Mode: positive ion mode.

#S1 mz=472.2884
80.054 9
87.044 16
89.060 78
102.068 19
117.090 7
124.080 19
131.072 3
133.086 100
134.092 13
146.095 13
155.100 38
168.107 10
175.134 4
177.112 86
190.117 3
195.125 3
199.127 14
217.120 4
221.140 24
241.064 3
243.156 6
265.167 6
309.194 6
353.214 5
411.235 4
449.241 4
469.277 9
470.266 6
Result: Tentative composition C24H42NO8+. This scan alone may not settle the call. (p = 0.75). RT = 3.3 min.
Fragment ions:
- 87.044 = C4H7O2+
- 89.060 = C4H9O2+

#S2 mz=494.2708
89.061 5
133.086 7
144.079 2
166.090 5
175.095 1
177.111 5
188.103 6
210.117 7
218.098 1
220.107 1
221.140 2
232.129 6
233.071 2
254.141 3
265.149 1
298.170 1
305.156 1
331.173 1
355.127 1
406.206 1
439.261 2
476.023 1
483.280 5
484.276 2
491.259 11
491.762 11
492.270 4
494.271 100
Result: Tentative composition C24H41NNaO8+. This ion alone may not settle the call. RT = 3.3 min

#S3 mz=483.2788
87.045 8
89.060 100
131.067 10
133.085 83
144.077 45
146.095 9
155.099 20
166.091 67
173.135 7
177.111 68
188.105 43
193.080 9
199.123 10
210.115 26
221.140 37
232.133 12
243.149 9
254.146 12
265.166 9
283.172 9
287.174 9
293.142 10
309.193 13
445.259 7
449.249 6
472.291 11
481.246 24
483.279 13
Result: Fragments with one fitting formula: 144.077 C5H10N3O2+, 89.060 C4H9O2+. Formula: undetermined. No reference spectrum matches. RT = 3.3 min
